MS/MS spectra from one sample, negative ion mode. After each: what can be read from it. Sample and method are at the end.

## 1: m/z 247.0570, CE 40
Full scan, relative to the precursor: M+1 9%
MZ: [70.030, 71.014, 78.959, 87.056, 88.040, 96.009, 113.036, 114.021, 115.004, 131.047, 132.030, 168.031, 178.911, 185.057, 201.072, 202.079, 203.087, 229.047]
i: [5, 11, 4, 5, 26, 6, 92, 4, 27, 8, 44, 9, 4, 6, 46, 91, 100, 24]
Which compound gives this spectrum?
Composition C8H11N2O7-; not identified further. Another ion of the same compound would help confirm this. Much of the strong signal is not assigned to this ion. Eluted at 6.3 min.

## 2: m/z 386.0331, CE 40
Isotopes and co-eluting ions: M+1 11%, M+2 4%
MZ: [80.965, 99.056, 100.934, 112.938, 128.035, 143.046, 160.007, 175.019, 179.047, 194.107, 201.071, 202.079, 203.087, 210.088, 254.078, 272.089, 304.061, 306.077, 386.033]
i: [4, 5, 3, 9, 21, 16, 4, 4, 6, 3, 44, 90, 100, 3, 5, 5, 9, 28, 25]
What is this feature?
Neutral losses: SO3 to 306.077. Eluted at 6.3 min.

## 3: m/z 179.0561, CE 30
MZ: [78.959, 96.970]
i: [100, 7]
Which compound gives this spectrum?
Tentative composition C6H11O6-. Much of the strong signal is not assigned to this ion. The spectrum may be mixed. Eluted at 6.3 min.

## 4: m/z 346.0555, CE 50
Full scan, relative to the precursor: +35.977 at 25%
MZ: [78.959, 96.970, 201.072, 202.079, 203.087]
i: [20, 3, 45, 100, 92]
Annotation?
Tentative composition C10H13N5O7P-. Much of the strong signal is not assigned to this ion. Eluted at 6.3 min.

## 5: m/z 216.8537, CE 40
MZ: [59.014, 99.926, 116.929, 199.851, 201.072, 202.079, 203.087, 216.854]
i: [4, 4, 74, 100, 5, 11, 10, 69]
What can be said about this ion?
Likely inorganic or metal-containing ion. A better scan would help confirm this. Eluted at 6.3 min.

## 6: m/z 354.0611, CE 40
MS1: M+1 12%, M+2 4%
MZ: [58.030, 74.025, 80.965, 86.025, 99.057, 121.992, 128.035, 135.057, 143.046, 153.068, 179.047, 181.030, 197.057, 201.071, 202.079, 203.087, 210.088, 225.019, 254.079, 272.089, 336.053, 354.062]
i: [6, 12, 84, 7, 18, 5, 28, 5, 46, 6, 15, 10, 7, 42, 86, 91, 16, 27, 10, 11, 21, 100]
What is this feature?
[M-H]- of C10H17N3O9S; a weak lead is Glutathionesulfonic acid, NC(CCC(=O)NC(CS(=O)(=O)O)C(=O)NCC(=O)O)C(=O)O or something close to it. Eluted at 6.4 min.
Chance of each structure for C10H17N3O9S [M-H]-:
Glutathionesulfonic acid, NC(CCC(=O)NC(CS(=O)(=O)O)C(=O)NCC(=O)O)C(=O)O (65%)
other (35%)
Assigned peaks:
354.062: C10H16N3O9S- precursor
272.089: C10H14N3O6- (H2O3S lost)
254.079: C10H12N3O5- (H4O4S lost)
225.019: C5H9N2O6S-
210.088: C9H12N3O3-
197.057: C8H9N2O4-
181.030: C4H9N2O4S-
179.047: C8H7N2O3-
153.068: C7H9N2O2-
143.046: C5H7N2O3-
135.057: C7H7N2O-
128.035: C5H6NO3-
121.992: C2H4NO3S-
99.057: C4H7N2O-
86.025: C3H4NO2-
80.965: HO3S-
74.025: C2H4NO2-
58.030: C2H4NO-

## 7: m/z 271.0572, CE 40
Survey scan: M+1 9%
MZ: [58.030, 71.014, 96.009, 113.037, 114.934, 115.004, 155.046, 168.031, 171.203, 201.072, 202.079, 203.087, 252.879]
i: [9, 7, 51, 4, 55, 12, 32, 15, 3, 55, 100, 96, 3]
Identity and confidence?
Unassigned. Eluted at 6.4 min.

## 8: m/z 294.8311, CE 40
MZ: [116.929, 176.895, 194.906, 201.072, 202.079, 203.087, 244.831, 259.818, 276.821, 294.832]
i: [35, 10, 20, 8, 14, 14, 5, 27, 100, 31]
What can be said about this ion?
Likely inorganic or metal-containing ion. Eluted at 6.4 min.

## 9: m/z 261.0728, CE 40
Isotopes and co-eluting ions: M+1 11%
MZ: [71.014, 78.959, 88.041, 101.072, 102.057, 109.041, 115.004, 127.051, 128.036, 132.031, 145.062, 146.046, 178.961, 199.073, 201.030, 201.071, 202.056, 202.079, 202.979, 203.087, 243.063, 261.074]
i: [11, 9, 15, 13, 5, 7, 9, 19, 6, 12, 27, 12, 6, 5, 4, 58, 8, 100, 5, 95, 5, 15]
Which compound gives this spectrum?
Tentative composition C9H13N2O7-. Much of the strong signal is not assigned to this ion. Eluted at 6.4 min.

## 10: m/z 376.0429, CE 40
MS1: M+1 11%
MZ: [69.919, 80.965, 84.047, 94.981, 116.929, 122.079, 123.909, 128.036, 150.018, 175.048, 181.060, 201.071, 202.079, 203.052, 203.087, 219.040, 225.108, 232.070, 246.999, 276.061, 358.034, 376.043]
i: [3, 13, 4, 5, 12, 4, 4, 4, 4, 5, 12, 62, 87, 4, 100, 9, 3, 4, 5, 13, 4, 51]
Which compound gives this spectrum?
[M+Na-2H]- of C10H17N3O9S; a weak lead is Glutathionesulfonic acid, NC(CCC(=O)NC(CS(=O)(=O)O)C(=O)NCC(=O)O)C(=O)O or something close to it. Another ion of the same compound would help confirm this. Eluted at 6.4 min.
Assigned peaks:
376.043: C10H15N3NaO9S- precursor
358.034: C10H13N3NaO8S- (H2O lost)
232.070: C9H11N3NaO3-
219.040: C8H8N2NaO4-
181.060: C6H10N2NaO3-
175.048: C7H8N2NaO2-
150.018: C5H5NNaO3-
94.981: CH3O3S-
80.965: HO3S-

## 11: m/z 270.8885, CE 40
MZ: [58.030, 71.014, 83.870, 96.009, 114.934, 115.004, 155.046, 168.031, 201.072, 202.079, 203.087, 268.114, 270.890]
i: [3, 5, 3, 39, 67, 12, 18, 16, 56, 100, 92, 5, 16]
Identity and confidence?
Not annotated. The spectrum may be mixed. Eluted at 6.4 min.

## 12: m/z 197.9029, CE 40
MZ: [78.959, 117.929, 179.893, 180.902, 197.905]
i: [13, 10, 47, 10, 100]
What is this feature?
Likely inorganic or metal-containing ion. The spectrum may be mixed. Eluted at 6.4 min.

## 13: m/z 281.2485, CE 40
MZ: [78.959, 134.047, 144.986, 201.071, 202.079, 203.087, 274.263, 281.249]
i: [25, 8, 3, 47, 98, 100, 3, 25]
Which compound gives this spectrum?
Composition C18H33O2-; not identified further. Much of the strong signal is not assigned to this ion. The spectrum may be mixed. Eluted at 6.5 min.

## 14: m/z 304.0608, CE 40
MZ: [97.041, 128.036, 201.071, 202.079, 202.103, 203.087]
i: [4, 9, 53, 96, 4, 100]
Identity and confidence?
Ion C10H14N3O6S-, likely [M-H]- of C10H15N3O6S; structure open. A better scan would help confirm this. Eluted at 6.6 min.
Assigned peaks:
128.036: C5H6NO3-

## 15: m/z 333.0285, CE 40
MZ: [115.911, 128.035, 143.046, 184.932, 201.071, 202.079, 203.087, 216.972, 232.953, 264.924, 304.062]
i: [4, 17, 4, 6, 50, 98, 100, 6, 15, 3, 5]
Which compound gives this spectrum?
Likely multiply charged ion. Another ion of the same compound would help confirm this. Eluted at 6.6 min.

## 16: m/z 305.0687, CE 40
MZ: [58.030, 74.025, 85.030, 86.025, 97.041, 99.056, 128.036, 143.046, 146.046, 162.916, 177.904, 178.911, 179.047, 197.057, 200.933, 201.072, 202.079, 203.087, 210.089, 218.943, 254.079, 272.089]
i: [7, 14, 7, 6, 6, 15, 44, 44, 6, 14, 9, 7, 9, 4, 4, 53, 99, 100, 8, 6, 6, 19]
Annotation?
Likely multiply charged ion. Another ion of the same compound would help confirm this. Eluted at 6.6 min.

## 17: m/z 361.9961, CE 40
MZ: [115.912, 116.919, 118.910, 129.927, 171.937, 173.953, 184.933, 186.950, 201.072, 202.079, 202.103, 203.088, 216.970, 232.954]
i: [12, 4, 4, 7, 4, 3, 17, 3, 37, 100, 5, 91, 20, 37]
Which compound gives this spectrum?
Likely inorganic or metal-containing ion. Eluted at 6.6 min.

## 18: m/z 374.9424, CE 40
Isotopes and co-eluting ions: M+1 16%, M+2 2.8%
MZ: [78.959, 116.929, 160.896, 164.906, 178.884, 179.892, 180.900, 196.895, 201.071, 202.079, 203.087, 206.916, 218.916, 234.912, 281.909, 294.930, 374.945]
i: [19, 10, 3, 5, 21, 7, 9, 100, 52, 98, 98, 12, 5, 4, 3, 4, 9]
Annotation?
Likely inorganic or metal-containing ion. Eluted at 6.6 min.

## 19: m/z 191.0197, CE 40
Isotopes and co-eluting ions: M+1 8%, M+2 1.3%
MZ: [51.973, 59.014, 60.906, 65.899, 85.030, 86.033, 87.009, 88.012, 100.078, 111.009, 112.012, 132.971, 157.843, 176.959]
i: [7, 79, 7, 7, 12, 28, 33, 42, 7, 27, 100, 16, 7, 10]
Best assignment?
Composition C6H7O7-; not identified further. Much of the strong signal is not assigned to this ion. Eluted at 6.6 min.

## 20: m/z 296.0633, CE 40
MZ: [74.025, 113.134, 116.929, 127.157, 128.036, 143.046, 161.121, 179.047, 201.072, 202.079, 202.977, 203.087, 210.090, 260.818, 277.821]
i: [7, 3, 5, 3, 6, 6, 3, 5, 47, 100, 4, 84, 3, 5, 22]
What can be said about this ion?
Not annotated. Eluted at 6.6 min.

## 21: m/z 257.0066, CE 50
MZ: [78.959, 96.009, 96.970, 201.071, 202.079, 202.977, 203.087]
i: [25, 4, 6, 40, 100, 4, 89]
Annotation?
Composition C6H10O9P-; not identified further. Another ion of the same compound would help confirm this. Much of the strong signal is not assigned to this ion. The spectrum may be mixed. Eluted at 6.6 min.

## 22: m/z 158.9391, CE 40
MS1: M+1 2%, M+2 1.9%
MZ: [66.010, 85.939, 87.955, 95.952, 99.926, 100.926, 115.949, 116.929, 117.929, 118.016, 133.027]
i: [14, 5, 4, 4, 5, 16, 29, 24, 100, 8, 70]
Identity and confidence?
Likely inorganic or metal-containing ion. Eluted at 6.6 min.

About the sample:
Mass spectrometer: Thermo Orbitrap Exploris 120
Run type: pooled QC
This injection: chromatography: HILIC; Atlantis Premier BEH Z-HILIC Column (2.1 × 100 mm, 1.7 μm); material: Colon
Project: Metabolic Flux Analysis of Glycolysis and the Pentose Phosphate Pathway Using U-¹³C-Glucose Stable Isotope Tracing in WT type and TIGAR-knockout HIEC-6 cells
